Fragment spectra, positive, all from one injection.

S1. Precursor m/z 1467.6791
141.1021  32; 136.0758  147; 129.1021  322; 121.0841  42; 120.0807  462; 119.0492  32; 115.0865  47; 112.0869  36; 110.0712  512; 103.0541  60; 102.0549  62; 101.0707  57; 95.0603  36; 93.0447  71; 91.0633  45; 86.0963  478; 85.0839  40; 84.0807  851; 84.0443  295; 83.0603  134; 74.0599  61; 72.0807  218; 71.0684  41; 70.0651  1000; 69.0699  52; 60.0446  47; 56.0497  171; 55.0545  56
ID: Fragments with one fitting formula: 136.0758 C8H10NO+, 129.1021 C6H13N2O+, 120.0807 C8H10N+, 110.0712 C5H8N3+, 103.0541 C8H7+, 102.0549 C4H8NO2+, 101.0707 C4H9N2O+, 93.0447 C5H5N2+, 86.0963 C5H12N+, 84.0807 C5H10N+, 84.0443 C4H6NO+, 83.0603 C4H7N2+, 74.0599 C3H8NO+, 72.0807 C4H10N+, 70.0651 C4H8N+, 69.0699 C5H9+, 56.0497 C3H6N+, 55.0545 C4H7+. Observed at 306 s.

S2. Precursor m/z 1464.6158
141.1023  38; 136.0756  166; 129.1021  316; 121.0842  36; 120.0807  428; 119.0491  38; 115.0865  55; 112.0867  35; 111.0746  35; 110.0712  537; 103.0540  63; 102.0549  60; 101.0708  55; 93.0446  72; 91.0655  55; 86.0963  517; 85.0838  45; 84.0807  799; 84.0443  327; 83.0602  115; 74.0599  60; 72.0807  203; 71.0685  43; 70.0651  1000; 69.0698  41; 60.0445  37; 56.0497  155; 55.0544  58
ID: Fragments with one fitting formula: 136.0756 C8H10NO+, 129.1021 C6H13N2O+, 120.0807 C8H10N+, 115.0865 C5H11N2O+, 110.0712 C5H8N3+, 103.0540 C8H7+, 102.0549 C4H8NO2+, 101.0708 C4H9N2O+, 93.0446 C5H5N2+, 86.0963 C5H12N+, 84.0807 C5H10N+, 84.0443 C4H6NO+, 83.0602 C4H7N2+, 74.0599 C3H8NO+, 72.0807 C4H10N+, 70.0651 C4H8N+, 56.0497 C3H6N+, 55.0544 C4H7+. Observed at 307 s.

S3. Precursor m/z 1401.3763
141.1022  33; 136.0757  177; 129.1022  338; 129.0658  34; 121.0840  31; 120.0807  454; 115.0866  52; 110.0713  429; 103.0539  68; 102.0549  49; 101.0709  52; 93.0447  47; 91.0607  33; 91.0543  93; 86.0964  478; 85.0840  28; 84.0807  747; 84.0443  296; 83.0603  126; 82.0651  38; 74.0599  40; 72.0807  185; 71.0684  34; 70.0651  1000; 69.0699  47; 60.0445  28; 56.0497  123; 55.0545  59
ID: Fragments with one fitting formula: 136.0757 C8H10NO+, 129.1022 C6H13N2O+, 120.0807 C8H10N+, 115.0866 C5H11N2O+, 110.0713 C5H8N3+, 103.0539 C8H7+, 101.0709 C4H9N2O+, 91.0543 C7H7+, 86.0964 C5H12N+, 84.0807 C5H10N+, 84.0443 C4H6NO+, 83.0603 C4H7N2+, 72.0807 C4H10N+, 70.0651 C4H8N+, 56.0497 C3H6N+, 55.0545 C4H7+. Observed at 306 s.

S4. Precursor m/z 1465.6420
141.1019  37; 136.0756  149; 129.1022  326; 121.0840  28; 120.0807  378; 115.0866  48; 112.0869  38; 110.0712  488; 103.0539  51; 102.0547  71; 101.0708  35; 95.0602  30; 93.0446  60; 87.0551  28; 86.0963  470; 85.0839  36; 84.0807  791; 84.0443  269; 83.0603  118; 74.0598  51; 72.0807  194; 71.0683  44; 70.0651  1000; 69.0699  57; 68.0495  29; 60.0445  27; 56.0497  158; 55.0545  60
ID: Fragments with one fitting formula: 136.0756 C8H10NO+, 129.1022 C6H13N2O+, 120.0807 C8H10N+, 110.0712 C5H8N3+, 103.0539 C8H7+, 102.0547 C4H8NO2+, 93.0446 C5H5N2+, 86.0963 C5H12N+, 84.0807 C5H10N+, 84.0443 C4H6NO+, 83.0603 C4H7N2+, 74.0598 C3H8NO+, 72.0807 C4H10N+, 70.0651 C4H8N+, 69.0699 C5H9+, 56.0497 C3H6N+, 55.0545 C4H7+. Observed at 306 s.

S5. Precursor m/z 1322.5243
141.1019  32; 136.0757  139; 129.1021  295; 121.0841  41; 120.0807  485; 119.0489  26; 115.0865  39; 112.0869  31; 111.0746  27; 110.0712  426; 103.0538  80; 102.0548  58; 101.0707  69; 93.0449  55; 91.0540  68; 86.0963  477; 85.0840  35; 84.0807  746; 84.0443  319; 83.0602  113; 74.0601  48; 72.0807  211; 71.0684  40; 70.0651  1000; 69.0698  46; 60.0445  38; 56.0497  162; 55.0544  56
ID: Fragments with one fitting formula: 136.0757 C8H10NO+, 129.1021 C6H13N2O+, 120.0807 C8H10N+, 110.0712 C5H8N3+, 103.0538 C8H7+, 102.0548 C4H8NO2+, 101.0707 C4H9N2O+, 93.0449 C5H5N2+, 91.0540 C7H7+, 86.0963 C5H12N+, 84.0807 C5H10N+, 84.0443 C4H6NO+, 83.0602 C4H7N2+, 72.0807 C4H10N+, 70.0651 C4H8N+, 56.0497 C3H6N+, 55.0544 C4H7+. Observed at 308 s.

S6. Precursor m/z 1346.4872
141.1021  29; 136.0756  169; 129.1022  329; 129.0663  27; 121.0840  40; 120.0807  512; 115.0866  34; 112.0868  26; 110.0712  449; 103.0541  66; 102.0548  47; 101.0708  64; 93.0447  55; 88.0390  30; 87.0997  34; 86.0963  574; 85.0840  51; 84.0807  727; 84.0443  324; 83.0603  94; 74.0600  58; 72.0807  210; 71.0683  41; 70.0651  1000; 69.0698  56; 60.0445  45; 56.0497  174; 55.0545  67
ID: Fragments with one fitting formula: 136.0756 C8H10NO+, 129.1022 C6H13N2O+, 120.0807 C8H10N+, 110.0712 C5H8N3+, 103.0541 C8H7+, 101.0708 C4H9N2O+, 93.0447 C5H5N2+, 86.0963 C5H12N+, 84.0807 C5H10N+, 84.0443 C4H6NO+, 83.0603 C4H7N2+, 74.0600 C3H8NO+, 72.0807 C4H10N+, 70.0651 C4H8N+, 69.0698 C5H9+, 56.0497 C3H6N+, 55.0545 C4H7+. Observed at 308 s.

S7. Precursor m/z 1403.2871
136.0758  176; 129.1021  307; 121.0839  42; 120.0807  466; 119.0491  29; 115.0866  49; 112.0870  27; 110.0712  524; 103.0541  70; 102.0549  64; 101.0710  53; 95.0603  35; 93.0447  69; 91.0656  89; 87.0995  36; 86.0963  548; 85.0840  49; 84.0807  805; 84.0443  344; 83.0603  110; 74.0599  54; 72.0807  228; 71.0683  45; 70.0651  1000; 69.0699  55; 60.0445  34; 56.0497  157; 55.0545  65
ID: Fragments with one fitting formula: 136.0758 C8H10NO+, 129.1021 C6H13N2O+, 120.0807 C8H10N+, 110.0712 C5H8N3+, 103.0541 C8H7+, 102.0549 C4H8NO2+, 101.0710 C4H9N2O+, 93.0447 C5H5N2+, 86.0963 C5H12N+, 84.0807 C5H10N+, 84.0443 C4H6NO+, 83.0603 C4H7N2+, 74.0599 C3H8NO+, 72.0807 C4H10N+, 70.0651 C4H8N+, 69.0699 C5H9+, 56.0497 C3H6N+, 55.0545 C4H7+. Observed at 306 s.

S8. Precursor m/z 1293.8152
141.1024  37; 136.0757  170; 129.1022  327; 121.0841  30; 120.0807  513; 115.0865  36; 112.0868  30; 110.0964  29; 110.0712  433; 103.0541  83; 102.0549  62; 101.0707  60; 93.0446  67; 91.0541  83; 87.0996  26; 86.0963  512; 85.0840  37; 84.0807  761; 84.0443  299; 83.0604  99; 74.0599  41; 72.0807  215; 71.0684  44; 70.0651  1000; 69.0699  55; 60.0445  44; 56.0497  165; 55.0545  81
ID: Fragments with one fitting formula: 136.0757 C8H10NO+, 129.1022 C6H13N2O+, 120.0807 C8H10N+, 110.0712 C5H8N3+, 103.0541 C8H7+, 102.0549 C4H8NO2+, 101.0707 C4H9N2O+, 93.0446 C5H5N2+, 91.0541 C7H7+, 86.0963 C5H12N+, 84.0807 C5H10N+, 84.0443 C4H6NO+, 83.0604 C4H7N2+, 72.0807 C4H10N+, 70.0651 C4H8N+, 69.0699 C5H9+, 56.0497 C3H6N+, 55.0545 C4H7+. Observed at 305 s.

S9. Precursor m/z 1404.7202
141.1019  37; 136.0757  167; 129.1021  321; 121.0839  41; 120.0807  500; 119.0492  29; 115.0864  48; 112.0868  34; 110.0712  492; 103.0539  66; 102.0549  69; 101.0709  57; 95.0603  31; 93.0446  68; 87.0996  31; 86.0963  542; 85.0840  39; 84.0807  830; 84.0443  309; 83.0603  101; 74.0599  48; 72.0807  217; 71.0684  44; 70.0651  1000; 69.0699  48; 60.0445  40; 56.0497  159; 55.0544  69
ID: Fragments with one fitting formula: 136.0757 C8H10NO+, 129.1021 C6H13N2O+, 120.0807 C8H10N+, 110.0712 C5H8N3+, 103.0539 C8H7+, 102.0549 C4H8NO2+, 101.0709 C4H9N2O+, 93.0446 C5H5N2+, 86.0963 C5H12N+, 84.0807 C5H10N+, 84.0443 C4H6NO+, 83.0603 C4H7N2+, 72.0807 C4H10N+, 70.0651 C4H8N+, 56.0497 C3H6N+, 55.0544 C4H7+. Observed at 307 s.

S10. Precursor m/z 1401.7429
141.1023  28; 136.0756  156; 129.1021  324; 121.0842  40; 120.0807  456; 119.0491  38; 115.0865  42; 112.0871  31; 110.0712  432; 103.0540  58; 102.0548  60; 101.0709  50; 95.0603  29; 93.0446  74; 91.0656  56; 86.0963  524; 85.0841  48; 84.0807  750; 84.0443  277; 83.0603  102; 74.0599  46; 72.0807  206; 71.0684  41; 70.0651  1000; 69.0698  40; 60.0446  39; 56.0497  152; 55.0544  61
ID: Fragments with one fitting formula: 136.0756 C8H10NO+, 129.1021 C6H13N2O+, 120.0807 C8H10N+, 110.0712 C5H8N3+, 103.0540 C8H7+, 102.0548 C4H8NO2+, 101.0709 C4H9N2O+, 93.0446 C5H5N2+, 86.0963 C5H12N+, 84.0807 C5H10N+, 84.0443 C4H6NO+, 83.0603 C4H7N2+, 72.0807 C4H10N+, 70.0651 C4H8N+, 56.0497 C3H6N+, 55.0544 C4H7+. Observed at 306 s.

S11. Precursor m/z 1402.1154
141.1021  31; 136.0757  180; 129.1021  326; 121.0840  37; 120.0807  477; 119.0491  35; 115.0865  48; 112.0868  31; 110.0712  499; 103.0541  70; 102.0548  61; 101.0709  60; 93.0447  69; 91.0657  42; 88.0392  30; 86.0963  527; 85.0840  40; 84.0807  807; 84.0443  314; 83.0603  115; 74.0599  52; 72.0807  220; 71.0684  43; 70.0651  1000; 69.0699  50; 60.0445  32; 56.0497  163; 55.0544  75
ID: Fragments with one fitting formula: 136.0757 C8H10NO+, 129.1021 C6H13N2O+, 120.0807 C8H10N+, 110.0712 C5H8N3+, 103.0541 C8H7+, 102.0548 C4H8NO2+, 101.0709 C4H9N2O+, 93.0447 C5H5N2+, 86.0963 C5H12N+, 84.0807 C5H10N+, 84.0443 C4H6NO+, 83.0603 C4H7N2+, 74.0599 C3H8NO+, 72.0807 C4H10N+, 70.0651 C4H8N+, 69.0699 C5H9+, 56.0497 C3H6N+, 55.0544 C4H7+. Observed at 305 s.

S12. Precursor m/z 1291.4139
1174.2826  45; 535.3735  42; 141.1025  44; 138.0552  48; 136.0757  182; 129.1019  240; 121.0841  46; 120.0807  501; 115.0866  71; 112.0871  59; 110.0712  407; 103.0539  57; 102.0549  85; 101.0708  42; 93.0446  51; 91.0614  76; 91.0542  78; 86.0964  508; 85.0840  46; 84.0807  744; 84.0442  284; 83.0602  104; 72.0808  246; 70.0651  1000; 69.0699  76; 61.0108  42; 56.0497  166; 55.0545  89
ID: Fragments with one fitting formula: 136.0757 C8H10NO+, 129.1019 C6H13N2O+, 120.0807 C8H10N+, 115.0866 C5H11N2O+, 112.0871 C5H10N3+, 110.0712 C5H8N3+, 103.0539 C8H7+, 102.0549 C4H8NO2+, 93.0446 C5H5N2+, 91.0542 C7H7+, 86.0964 C5H12N+, 84.0807 C5H10N+, 84.0442 C4H6NO+, 83.0602 C4H7N2+, 72.0808 C4H10N+, 70.0651 C4H8N+, 69.0699 C5H9+, 56.0497 C3H6N+, 55.0545 C4H7+. Observed at 307 s.

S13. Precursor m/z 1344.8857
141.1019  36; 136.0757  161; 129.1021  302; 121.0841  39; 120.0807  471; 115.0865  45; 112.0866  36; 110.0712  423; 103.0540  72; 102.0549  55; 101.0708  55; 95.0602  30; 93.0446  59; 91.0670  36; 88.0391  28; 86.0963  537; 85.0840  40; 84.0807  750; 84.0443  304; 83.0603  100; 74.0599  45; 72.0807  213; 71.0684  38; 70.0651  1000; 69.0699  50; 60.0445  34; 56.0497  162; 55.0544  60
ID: Fragments with one fitting formula: 136.0757 C8H10NO+, 129.1021 C6H13N2O+, 120.0807 C8H10N+, 110.0712 C5H8N3+, 103.0540 C8H7+, 102.0549 C4H8NO2+, 101.0708 C4H9N2O+, 93.0446 C5H5N2+, 86.0963 C5H12N+, 84.0807 C5H10N+, 84.0443 C4H6NO+, 83.0603 C4H7N2+, 72.0807 C4H10N+, 70.0651 C4H8N+, 56.0497 C3H6N+, 55.0544 C4H7+. Observed at 307 s.

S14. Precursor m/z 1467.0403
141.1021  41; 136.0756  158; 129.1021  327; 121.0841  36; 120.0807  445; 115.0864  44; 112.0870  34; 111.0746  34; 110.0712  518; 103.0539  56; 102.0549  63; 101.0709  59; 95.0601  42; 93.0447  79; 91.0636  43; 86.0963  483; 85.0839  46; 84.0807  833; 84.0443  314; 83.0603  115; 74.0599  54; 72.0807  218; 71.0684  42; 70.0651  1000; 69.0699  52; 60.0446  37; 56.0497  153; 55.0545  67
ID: Fragments with one fitting formula: 136.0756 C8H10NO+, 129.1021 C6H13N2O+, 120.0807 C8H10N+, 110.0712 C5H8N3+, 103.0539 C8H7+, 102.0549 C4H8NO2+, 101.0709 C4H9N2O+, 93.0447 C5H5N2+, 86.0963 C5H12N+, 84.0807 C5H10N+, 84.0443 C4H6NO+, 83.0603 C4H7N2+, 74.0599 C3H8NO+, 72.0807 C4H10N+, 70.0651 C4H8N+, 69.0699 C5H9+, 56.0497 C3H6N+, 55.0545 C4H7+. Observed at 307 s.

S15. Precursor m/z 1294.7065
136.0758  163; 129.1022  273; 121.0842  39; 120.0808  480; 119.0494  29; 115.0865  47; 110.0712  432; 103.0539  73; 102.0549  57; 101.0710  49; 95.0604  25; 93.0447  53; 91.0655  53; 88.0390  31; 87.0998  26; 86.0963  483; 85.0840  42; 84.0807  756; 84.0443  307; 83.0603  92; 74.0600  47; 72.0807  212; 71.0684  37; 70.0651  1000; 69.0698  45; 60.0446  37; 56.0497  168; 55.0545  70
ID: Fragments with one fitting formula: 136.0758 C8H10NO+, 129.1022 C6H13N2O+, 120.0808 C8H10N+, 110.0712 C5H8N3+, 103.0539 C8H7+, 102.0549 C4H8NO2+, 93.0447 C5H5N2+, 86.0963 C5H12N+, 84.0807 C5H10N+, 84.0443 C4H6NO+, 83.0603 C4H7N2+, 72.0807 C4H10N+, 70.0651 C4H8N+, 56.0497 C3H6N+, 55.0545 C4H7+. Observed at 307 s.

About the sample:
Organism: Mus musculus
Instrument: Q Exactive
Material: blood serum
Genotype: wild type
Extract: 70% methanol
Project: BAAT knockout mouse metabolome
